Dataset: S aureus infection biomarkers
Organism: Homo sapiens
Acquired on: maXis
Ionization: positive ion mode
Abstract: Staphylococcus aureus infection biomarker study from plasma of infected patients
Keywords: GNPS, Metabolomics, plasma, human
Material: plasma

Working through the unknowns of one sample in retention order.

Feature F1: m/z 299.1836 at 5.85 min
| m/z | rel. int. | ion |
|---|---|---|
| 97.0279 | 81 | C5H5O2+ |
| 98.0295 | 61 |  |
| 111.0412 | 60 |  |
| 113.0629 | 72 |  |
| 125.0231 | 999 | C6H5O3+ |
| 126.0236 | 105 |  |
| 139.0381 | 65 | C7H7O3+ |
| 141.0518 | 93 |  |
| 143.0150 | 46 |  |
| 149.0232 | 47 | C8H5O3+ |
| 167.0326 | 133 |  |
| 197.0094 | 72 |  |
| 197.1093 | 45 |  |
| 211.1249 | 70 |  |
| 239.1217 | 47 |  |
Interpretation: Best ion formula, uncertain: C16H27O5+.

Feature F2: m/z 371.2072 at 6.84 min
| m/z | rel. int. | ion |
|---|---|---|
| 121.0646 | 191 | C8H9O+ |
| 123.0448 | 74 | C7H7O2+ |
| 123.0805 | 292 | C8H11O+ |
| 141.0538 | 231 | C7H9O3+ |
| 147.0445 | 86 | C9H7O2+ |
| 149.0584 | 219 | C9H9O2+ |
| 151.0775 | 311 |  |
| 167.0697 | 646 | C9H11O3+ |
| 168.0767 | 77 |  |
| 169.0507 | 318 | C8H9O4+ |
| 169.0845 | 155 | C9H13O3+ |
| 175.0388 | 78 | C10H7O3+ |
| 177.0564 | 78 |  |
| 184.0719 | 78 |  |
| 195.0659 | 999 | C10H11O4+ |
| 221.0437 | 80 |  |
| 223.0587 | 369 |  |
| 283.2591 | 80 |  |
Interpretation: Best ion formula, uncertain: C19H31O7+.

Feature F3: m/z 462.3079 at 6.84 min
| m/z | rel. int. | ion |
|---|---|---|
| 123.0792 | 97 | C8H11O+ |
| 141.0542 | 127 | C7H9O3+ |
| 149.0589 | 248 | C9H9O2+ |
| 151.0749 | 375 | C9H11O2+ |
| 167.0695 | 310 | C9H11O3+ |
| 169.0493 | 566 | C8H9O4+ |
| 169.0858 | 123 | C9H13O3+ |
| 177.0556 | 94 | C10H9O3+ |
| 193.0497 | 102 | C10H9O4+ |
| 195.0651 | 999 | C10H11O4+ |
| 196.0692 | 108 |  |
| 197.0795 | 291 | C10H13O4+ |
| 213.0760 | 117 | C10H13O5+ |
| 221.0441 | 146 | C11H9O5+ |
| 223.0609 | 584 | C11H11O5+ |
| 224.0625 | 91 |  |
| 239.0545 | 146 | C11H11O6+ |
| 241.0719 | 466 |  |
Interpretation: Best ion formula, uncertain: C23H44NO8+.

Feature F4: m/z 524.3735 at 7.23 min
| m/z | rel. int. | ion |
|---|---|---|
| 104.1069 | 152 | C5H14NO+ |
| 124.9997 | 46 | C2H6O4P+ |
| 184.0735 | 999 |  |
| 185.0765 | 56 |  |
| 341.3058 | 34 |  |
| 506.3633 | 37 |  |
| 524.3739 | 107 | precursor |
Interpretation: Composition C26H55NO7P+; not identified further. Likely class: Glycerophospholipids. A better scan would help confirm this.

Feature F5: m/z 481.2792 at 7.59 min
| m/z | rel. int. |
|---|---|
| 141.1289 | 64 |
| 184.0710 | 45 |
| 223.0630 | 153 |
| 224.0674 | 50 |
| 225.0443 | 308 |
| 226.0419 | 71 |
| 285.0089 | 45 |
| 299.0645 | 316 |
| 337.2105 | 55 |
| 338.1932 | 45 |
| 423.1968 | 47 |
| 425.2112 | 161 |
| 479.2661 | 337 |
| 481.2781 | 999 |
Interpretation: Likely siloxane background ion. A better scan would help confirm this.

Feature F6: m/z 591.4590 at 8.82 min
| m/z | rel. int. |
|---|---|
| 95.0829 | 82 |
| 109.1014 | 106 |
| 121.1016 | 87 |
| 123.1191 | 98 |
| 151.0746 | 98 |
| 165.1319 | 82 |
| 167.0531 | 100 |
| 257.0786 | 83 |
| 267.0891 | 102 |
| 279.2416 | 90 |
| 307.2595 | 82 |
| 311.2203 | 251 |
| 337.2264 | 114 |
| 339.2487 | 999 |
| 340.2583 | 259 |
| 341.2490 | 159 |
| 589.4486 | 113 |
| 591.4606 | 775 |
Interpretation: Small ions: 121.1016 C9H13+, 109.1014 C8H13+. Formula: undetermined. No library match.

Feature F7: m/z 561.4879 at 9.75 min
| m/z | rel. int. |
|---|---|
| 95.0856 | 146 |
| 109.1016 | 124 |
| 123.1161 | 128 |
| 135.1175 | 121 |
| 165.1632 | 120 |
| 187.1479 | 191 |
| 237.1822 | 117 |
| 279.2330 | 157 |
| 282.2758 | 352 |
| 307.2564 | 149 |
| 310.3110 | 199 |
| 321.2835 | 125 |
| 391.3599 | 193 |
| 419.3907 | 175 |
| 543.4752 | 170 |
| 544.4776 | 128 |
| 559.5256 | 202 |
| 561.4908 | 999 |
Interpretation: Precursor loses H2O to 543.4752. Small ions: 135.1175 C10H15+, 109.1016 C8H13+. Formula: undetermined. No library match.

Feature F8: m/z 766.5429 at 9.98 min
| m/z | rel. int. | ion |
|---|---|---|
| 146.9825 | 34 |  |
| 184.0728 | 999 |  |
| 185.0769 | 82 |  |
| 265.2510 | 31 |  |
| 299.0565 | 40 |  |
| 330.2734 | 32 |  |
| 339.2871 | 72 | C21H39O3+ |
| 341.3009 | 117 | C21H41O3+ |
| 395.3132 | 43 | C24H43O4+ |
| 625.5196 | 128 | C41H69O4+ |
| 626.5240 | 56 |  |
| 627.5349 | 181 | C41H71O4+ |
| 628.5406 | 72 |  |
| 629.5486 | 32 |  |
Interpretation: Best ion formula, uncertain: C43H77NO8P+. A better scan would help confirm this.
